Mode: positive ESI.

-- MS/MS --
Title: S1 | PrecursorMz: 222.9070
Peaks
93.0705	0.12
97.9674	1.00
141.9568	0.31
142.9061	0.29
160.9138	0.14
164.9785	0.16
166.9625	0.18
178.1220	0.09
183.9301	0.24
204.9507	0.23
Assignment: Likely inorganic or metal-containing ion. RT = 1.2 min

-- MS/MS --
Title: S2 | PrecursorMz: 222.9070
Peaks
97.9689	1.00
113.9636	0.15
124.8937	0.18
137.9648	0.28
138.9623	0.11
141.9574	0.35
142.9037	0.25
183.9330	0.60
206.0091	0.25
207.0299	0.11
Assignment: Likely inorganic or metal-containing ion. RT = 1.2 min

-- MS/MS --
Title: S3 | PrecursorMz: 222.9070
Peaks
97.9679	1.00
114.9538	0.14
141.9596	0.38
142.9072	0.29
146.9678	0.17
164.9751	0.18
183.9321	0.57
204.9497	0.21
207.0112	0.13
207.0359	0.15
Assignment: Likely inorganic or metal-containing ion. This scan alone may not settle the call. RT = 1.3 min

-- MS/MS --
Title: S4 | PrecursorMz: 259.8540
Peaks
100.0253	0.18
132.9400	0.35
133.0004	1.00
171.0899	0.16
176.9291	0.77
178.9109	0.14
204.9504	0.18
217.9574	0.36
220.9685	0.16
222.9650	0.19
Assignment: Likely inorganic or metal-containing ion. RT = 1.3 min

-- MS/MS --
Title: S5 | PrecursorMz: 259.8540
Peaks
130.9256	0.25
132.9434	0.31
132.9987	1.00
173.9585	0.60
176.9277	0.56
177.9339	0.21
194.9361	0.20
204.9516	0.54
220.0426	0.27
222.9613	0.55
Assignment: Likely inorganic or metal-containing ion. RT = 1.3 min

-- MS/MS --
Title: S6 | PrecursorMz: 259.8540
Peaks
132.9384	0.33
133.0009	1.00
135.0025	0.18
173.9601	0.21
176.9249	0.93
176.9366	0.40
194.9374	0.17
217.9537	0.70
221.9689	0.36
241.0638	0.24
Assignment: Likely inorganic or metal-containing ion. RT = 1.3 min

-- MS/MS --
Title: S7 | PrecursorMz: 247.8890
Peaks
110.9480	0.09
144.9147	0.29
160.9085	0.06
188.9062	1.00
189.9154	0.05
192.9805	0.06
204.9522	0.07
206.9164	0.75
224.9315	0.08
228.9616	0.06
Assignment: Likely inorganic or metal-containing ion. RT = 1.3 min

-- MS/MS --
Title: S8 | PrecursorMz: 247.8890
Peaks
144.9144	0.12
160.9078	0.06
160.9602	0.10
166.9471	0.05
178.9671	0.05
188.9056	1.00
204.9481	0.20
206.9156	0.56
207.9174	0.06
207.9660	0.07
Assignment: Likely inorganic or metal-containing ion. RT = 1.3 min

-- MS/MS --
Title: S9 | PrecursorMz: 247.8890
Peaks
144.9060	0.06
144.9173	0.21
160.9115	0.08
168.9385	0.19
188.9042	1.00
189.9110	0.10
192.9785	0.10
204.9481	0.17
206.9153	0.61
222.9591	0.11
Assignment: Likely inorganic or metal-containing ion. RT = 1.3 min

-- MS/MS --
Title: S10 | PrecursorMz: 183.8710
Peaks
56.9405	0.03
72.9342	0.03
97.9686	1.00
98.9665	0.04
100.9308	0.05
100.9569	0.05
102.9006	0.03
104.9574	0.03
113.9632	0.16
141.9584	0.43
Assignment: Likely inorganic or metal-containing ion. RT = 1.3 min

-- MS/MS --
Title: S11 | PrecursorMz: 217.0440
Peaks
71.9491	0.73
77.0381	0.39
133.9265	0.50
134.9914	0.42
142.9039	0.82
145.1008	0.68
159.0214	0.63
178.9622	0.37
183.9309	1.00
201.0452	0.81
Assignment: No confident formula. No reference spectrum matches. RT = 1.3 min

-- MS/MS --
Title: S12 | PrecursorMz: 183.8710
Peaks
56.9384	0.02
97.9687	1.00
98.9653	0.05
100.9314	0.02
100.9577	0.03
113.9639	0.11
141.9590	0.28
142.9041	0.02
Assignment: Likely inorganic or metal-containing ion. RT = 1.3 min

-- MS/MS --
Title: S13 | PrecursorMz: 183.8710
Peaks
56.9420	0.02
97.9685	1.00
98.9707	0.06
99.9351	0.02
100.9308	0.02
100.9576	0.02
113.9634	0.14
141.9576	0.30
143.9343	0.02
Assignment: Likely inorganic or metal-containing ion. RT = 1.3 min

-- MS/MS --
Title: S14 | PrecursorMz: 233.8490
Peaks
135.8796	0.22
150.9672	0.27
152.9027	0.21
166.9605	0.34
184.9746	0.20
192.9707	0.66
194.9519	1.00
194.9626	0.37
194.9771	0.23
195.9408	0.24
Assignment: Best ion formula, uncertain: C4BrCl2NNa+. Some main peaks are unassigned, so the spectrum may be mixed. RT = 1.4 min

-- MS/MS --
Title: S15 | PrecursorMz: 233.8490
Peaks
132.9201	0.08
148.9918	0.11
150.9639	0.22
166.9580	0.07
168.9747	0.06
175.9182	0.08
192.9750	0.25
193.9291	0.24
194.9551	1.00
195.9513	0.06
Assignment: Best ion formula, uncertain: C4BrCl2NNa+. Some main peaks are unassigned, so the spectrum may be mixed. RT = 1.4 min

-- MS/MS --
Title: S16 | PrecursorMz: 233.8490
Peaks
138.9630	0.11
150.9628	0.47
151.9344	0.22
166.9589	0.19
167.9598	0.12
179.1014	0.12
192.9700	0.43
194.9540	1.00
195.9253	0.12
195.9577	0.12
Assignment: Best ion formula, uncertain: C4BrCl2NNa+. Some main peaks are unassigned, so the spectrum may be mixed. RT = 1.4 min

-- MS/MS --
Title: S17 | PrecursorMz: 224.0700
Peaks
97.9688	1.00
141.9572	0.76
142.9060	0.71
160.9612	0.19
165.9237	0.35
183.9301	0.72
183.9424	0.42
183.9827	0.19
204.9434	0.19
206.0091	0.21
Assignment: Likely inorganic or metal-containing ion. This scan alone may not settle the call. RT = 1.4 min

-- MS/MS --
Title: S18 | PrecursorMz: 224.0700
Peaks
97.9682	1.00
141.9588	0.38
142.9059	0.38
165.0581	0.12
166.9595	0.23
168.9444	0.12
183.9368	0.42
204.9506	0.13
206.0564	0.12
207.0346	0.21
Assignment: Likely inorganic or metal-containing ion. This scan alone may not settle the call. RT = 1.4 min

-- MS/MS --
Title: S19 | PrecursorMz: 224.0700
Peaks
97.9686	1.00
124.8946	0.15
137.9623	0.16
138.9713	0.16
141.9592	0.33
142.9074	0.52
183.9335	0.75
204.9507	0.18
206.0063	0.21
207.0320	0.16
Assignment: Likely inorganic or metal-containing ion. RT = 1.4 min

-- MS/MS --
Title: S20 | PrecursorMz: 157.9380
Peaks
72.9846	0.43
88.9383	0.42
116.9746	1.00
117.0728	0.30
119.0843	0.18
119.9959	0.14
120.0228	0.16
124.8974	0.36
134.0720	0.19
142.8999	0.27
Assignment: No confident formula. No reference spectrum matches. RT = 1.6 min

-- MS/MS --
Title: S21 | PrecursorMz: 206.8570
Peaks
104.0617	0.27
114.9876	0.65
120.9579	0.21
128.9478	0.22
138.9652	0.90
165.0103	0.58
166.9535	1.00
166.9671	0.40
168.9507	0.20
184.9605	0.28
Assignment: Likely inorganic or metal-containing ion. RT = 1.6 min

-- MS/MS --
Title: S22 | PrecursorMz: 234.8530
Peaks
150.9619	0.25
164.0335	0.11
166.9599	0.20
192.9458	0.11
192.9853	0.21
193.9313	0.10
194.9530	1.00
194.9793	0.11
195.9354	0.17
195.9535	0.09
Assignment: Likely inorganic or metal-containing ion. RT = 1.6 min

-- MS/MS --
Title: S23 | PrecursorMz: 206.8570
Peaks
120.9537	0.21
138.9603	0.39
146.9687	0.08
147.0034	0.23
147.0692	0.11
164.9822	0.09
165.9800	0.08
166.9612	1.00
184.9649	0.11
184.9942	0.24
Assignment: Likely inorganic or metal-containing ion. RT = 1.6 min

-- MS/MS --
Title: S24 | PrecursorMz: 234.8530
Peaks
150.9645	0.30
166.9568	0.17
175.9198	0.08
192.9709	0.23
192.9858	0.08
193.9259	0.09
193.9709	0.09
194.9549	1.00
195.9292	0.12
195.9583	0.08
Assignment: Likely inorganic or metal-containing ion. RT = 1.6 min

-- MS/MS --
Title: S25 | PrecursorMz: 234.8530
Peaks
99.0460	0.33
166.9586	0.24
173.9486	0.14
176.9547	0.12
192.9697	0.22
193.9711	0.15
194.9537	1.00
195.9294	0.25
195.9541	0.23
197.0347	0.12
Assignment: Likely inorganic or metal-containing ion. RT = 1.6 min

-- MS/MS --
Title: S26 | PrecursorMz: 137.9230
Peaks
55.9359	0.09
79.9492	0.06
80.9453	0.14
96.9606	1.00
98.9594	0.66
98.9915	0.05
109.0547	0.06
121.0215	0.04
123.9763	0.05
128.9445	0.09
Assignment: Likely inorganic or metal-containing ion. RT = 1.7 min

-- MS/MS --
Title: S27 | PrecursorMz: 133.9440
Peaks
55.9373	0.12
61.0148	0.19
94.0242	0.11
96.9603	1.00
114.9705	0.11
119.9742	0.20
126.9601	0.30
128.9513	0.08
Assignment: Likely inorganic or metal-containing ion. RT = 1.7 min

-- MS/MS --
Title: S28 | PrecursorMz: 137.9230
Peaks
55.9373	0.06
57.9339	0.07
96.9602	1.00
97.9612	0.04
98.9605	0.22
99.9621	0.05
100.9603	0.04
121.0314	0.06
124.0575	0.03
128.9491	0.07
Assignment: Likely inorganic or metal-containing ion. RT = 1.7 min

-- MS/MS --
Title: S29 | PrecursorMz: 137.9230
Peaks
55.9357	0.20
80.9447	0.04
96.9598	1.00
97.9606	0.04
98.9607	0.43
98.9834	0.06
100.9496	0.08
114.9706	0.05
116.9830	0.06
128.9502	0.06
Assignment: Likely inorganic or metal-containing ion. RT = 1.7 min

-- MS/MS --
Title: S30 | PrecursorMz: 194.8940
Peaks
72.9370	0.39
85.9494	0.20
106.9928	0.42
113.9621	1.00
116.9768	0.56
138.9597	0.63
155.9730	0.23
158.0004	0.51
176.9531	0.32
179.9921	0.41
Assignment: Likely inorganic or metal-containing ion. RT = 1.7 min

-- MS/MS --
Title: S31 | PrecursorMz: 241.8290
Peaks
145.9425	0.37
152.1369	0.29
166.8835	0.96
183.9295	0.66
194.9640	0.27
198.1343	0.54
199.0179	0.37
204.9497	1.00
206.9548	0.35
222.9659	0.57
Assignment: Likely inorganic or metal-containing ion. RT = 1.7 min

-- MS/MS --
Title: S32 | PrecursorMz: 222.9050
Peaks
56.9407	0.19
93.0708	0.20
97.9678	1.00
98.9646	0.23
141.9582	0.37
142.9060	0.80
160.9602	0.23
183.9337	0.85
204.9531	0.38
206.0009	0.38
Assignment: Likely inorganic or metal-containing ion. RT = 1.8 min

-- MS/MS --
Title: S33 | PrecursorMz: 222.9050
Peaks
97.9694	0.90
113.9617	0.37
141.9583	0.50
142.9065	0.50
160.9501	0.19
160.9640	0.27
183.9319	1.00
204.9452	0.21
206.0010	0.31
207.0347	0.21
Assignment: Likely inorganic or metal-containing ion. RT = 1.8 min

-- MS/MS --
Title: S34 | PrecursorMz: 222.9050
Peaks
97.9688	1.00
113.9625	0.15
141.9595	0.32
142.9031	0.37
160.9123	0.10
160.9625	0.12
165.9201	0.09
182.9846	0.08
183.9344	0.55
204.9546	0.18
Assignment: Likely inorganic or metal-containing ion. RT = 1.8 min

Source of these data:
Species named by the depositors: Lecanicillium psalliotae
Mass spectrometer: Xevo TQ MS
Sample: strain: H35
Dataset: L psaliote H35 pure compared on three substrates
